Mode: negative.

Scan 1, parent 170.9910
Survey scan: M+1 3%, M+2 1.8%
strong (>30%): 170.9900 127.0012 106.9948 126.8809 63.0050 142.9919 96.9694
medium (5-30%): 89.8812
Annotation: Likely formula C4H3F3O4 ([M-H]-, ion C4H2F3O4-). Class: Carboxylic acids and derivatives. RT = 8.3 min CE 57.
Annotated peaks: 170.9900 C4H2F3O4- precursor; 127.0012 C3H2F3O2- (CO2 lost); 106.9948 C3HF2O2- (CHFO2 lost); 63.0050 C2HF2-
Chance of each structure for C4H3F3O4 [M-H]-: 2-(trifluoromethyl)propanedioic acid, O=C(O)C(C(=O)O)C(F)(F)F, p=38%; 2,2,3-trifluorobutanedioic acid, O=C(O)C(F)C(F)(F)C(=O)O, p=28%; something else, p=34%

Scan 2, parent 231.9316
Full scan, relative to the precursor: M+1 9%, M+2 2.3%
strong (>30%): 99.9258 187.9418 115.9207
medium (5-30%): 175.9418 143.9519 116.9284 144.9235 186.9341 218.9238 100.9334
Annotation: Reads as inorganic or metal-containing ion. RT = 8.4 min CE 57.

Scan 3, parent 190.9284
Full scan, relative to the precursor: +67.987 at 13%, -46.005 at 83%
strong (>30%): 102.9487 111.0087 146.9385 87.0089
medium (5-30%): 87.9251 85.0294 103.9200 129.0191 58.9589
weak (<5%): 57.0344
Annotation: Reads as inorganic or metal-containing ion. RT = 8.4 min CE 57.

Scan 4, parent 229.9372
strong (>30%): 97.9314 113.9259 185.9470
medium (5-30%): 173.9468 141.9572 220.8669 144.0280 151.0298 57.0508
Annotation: Reads as inorganic or metal-containing ion. RT = 8.4 min CE 57.

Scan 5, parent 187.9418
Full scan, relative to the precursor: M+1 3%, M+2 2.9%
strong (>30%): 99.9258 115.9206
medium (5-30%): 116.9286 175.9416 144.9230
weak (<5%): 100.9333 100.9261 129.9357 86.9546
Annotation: Reads as inorganic or metal-containing ion. RT = 8.4 min CE 57.

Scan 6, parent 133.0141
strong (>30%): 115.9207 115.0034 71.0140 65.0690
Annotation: Composition C4H5O5-; not identified further. The spectrum may be mixed. RT = 8.4 min CE 57.
Annotated peaks: 115.0034 C4H3O4- (H2O lost); 71.0140 C3H3O2- (CH2O3 lost)

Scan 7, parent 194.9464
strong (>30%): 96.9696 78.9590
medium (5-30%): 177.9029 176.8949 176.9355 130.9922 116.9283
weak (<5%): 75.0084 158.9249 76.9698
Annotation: Reads as inorganic or metal-containing ion. RT = 8.4 min CE 57.

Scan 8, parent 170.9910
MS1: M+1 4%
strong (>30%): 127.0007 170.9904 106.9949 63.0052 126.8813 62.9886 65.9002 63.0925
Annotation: Likely formula C4H3F3O4 ([M-H]-, ion C4H2F3O4-). RT = 8.4 min CE 57.
Annotated peaks: 170.9904 C4H2F3O4- precursor; 127.0007 C3H2F3O2- (CO2 lost); 106.9949 C3HF2O2- (CHFO2 lost); 63.0052 C2HF2-; 62.9886 CFO2-
Chance of each structure for C4H3F3O4 [M-H]-: 2-(trifluoromethyl)propanedioic acid, O=C(O)C(C(=O)O)C(F)(F)F, p=24%; 2,2,3-trifluorobutanedioic acid, O=C(O)C(F)C(F)(F)C(=O)O, p=23%; something else, p=53%

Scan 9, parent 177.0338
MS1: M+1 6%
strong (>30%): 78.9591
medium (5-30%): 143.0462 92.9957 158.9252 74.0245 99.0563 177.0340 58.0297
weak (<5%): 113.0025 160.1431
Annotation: Composition C5H9N2O3S-; not identified further. Much of the strong signal is not assigned to this ion. RT = 8.4 min CE 57.

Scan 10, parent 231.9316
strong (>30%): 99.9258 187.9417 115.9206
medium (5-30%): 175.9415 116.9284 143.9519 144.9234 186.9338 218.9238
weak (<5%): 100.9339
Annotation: Reads as inorganic or metal-containing ion. RT = 8.4 min CE 57.

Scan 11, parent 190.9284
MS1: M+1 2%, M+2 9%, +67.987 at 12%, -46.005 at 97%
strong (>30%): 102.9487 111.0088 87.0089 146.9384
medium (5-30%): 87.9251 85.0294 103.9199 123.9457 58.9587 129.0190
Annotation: Reads as inorganic or metal-containing ion. RT = 8.4 min CE 57.

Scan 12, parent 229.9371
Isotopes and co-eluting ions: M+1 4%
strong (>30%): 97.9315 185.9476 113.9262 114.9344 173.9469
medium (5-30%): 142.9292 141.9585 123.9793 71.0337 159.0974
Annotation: Reads as inorganic or metal-containing ion. RT = 8.4 min CE 57.

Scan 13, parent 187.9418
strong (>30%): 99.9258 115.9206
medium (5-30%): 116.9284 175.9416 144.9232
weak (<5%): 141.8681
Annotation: Reads as inorganic or metal-containing ion. RT = 8.5 min CE 57.

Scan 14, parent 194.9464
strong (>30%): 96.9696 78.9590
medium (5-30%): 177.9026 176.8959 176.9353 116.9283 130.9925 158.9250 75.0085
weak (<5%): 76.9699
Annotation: Reads as inorganic or metal-containing ion. RT = 8.5 min CE 57.

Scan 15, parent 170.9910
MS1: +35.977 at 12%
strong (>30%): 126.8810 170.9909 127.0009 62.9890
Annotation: Likely formula C4H3F3O4 ([M-H]-, ion C4H2F3O4-). Class: Carboxylic acids and derivatives. This scan alone may not settle the call. RT = 8.5 min CE 57.
Annotated peaks: 170.9909 C4H2F3O4- precursor; 127.0009 C3H2F3O2- (CO2 lost); 62.9890 CFO2-
Chance of each structure for C4H3F3O4 [M-H]-: 2-(trifluoromethyl)propanedioic acid, O=C(O)C(C(=O)O)C(F)(F)F, p=19%; 2,2,3-trifluorobutanedioic acid, O=C(O)C(F)C(F)(F)C(=O)O, p=19%; something else, p=62%

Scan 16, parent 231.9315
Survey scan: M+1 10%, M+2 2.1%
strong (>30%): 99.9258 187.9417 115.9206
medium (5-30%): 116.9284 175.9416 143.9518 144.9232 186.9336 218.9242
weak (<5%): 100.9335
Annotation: Reads as inorganic or metal-containing ion. RT = 8.5 min CE 57.

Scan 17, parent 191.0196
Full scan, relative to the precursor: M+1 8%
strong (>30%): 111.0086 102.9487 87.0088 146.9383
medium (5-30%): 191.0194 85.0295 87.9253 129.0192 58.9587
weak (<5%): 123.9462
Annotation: [M-H]- of C6H8O7, probably Citric acid, O=C(O)CC(O)(CC(=O)O)C(=O)O. Class: Carboxylic acids and derivatives. RT = 8.5 min CE 57.
Annotated peaks: 191.0194 C6H7O7- precursor; 129.0192 C5H5O4- (CH2O3 lost); 111.0086 C5H3O3- (CH4O4 lost); 87.0088 C3H3O3-; 85.0295 C4H5O2-
Chance of each structure for C6H8O7 [M-H]-: Citric acid, O=C(O)CC(O)(CC(=O)O)C(=O)O, p=87%; something else, p=13%

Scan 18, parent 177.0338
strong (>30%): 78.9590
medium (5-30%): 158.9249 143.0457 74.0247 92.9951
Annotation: Composition C5H9N2O3S-; not identified further. This scan alone may not settle the call. Much of the strong signal is not assigned to this ion. The spectrum may be mixed. RT = 8.5 min CE 57.

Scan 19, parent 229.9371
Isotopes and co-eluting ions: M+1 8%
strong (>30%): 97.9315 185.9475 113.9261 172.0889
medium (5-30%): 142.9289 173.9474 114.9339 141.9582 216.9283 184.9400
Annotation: Reads as inorganic or metal-containing ion. RT = 8.5 min CE 57.

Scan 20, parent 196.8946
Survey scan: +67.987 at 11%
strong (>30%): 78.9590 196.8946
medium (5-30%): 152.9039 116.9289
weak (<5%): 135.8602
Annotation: Reads as inorganic or metal-containing ion. This scan alone may not settle the call. RT = 8.5 min CE 57.

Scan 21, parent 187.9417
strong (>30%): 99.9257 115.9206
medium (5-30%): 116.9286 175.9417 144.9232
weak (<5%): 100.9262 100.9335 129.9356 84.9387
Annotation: Reads as inorganic or metal-containing ion. RT = 8.5 min CE 57.

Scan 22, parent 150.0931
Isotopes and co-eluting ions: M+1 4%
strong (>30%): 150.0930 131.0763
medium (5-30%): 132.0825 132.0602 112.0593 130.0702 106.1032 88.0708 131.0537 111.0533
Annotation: Precursor loses H2O to 132.0825, CO2 to 106.1032. RT = 8.5 min CE 57.

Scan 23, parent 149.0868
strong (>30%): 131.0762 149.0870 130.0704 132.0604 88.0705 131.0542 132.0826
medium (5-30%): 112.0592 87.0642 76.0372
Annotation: Precursor loses NH3 to 132.0604, H2O to 131.0762. RT = 8.5 min CE 57.

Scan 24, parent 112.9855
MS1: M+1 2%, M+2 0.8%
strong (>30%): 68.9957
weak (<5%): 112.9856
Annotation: [M-H]- of C2HF3O2; best candidate, uncertain: Trifluoroacetic acid, O=C(O)C(F)(F)F. Class: Carboxylic acids and derivatives. RT = 8.5 min CE 57.
Annotated peaks: 112.9856 C2F3O2- precursor; 68.9957 CF3- (CO2 lost)
Chance of each structure for C2HF3O2 [M-H]-: Trifluoroacetic acid, O=C(O)C(F)(F)F, p=60%; 2,2-difluoro-2-hydroxyacetyl fluoride, O=C(F)C(O)(F)F, p=10%; 3,3,4-trifluorodioxetane, FC1OOC1(F)F, p=4%; something else, p=26%

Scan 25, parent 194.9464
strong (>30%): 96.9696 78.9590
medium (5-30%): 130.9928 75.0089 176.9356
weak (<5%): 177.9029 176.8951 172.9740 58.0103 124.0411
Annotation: Reads as inorganic or metal-containing ion. RT = 8.6 min CE 57.

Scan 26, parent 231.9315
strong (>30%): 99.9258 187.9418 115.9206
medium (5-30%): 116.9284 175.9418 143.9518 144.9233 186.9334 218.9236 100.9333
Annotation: Reads as inorganic or metal-containing ion. RT = 8.6 min CE 57.

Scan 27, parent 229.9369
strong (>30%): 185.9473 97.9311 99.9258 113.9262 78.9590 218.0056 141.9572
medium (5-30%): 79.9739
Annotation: Reads as inorganic or metal-containing ion. RT = 8.6 min CE 57.

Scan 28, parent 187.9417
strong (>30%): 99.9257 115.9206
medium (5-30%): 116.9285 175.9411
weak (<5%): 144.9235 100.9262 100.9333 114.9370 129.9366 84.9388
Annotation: Reads as inorganic or metal-containing ion. RT = 8.6 min CE 57.

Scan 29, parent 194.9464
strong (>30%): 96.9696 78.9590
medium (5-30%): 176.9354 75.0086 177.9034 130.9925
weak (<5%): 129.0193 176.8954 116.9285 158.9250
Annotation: Reads as inorganic or metal-containing ion. RT = 8.6 min CE 57.

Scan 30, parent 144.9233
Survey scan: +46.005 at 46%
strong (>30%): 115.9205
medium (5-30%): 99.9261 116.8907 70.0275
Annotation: Reads as inorganic or metal-containing ion. RT = 8.6 min CE 57.

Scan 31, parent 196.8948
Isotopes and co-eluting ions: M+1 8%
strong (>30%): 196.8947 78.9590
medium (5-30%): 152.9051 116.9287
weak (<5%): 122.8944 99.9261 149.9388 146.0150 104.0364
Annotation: Reads as inorganic or metal-containing ion. RT = 8.7 min CE 57.

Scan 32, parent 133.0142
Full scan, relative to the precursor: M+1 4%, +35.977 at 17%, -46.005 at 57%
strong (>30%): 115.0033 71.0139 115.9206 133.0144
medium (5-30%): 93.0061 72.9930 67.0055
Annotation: Composition C4H5O5-; not identified further. This scan alone may not settle the call. RT = 8.7 min CE 57.
Annotated peaks: 133.0144 C4H5O5- precursor; 115.0033 C4H3O4- (H2O lost); 72.9930 C2HO3- (C2H4O2 lost); 71.0139 C3H3O2- (CH2O3 lost)

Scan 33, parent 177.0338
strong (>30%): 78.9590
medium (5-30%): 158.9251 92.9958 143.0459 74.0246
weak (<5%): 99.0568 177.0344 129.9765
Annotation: Composition C5H9N2O3S-; not identified further. This scan alone may not settle the call. Much of the strong signal is not assigned to this ion. The spectrum may be mixed. RT = 8.7 min CE 57.

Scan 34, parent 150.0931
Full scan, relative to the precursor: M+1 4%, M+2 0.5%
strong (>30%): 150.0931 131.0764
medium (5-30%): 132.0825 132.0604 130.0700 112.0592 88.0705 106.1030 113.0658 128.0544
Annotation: Precursor loses H2O to 132.0825, CO2 to 106.1030. RT = 8.7 min CE 57.

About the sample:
MS platform: Thermo Q Exactive HF hybrid Orbitrap
Run type: blank
Study: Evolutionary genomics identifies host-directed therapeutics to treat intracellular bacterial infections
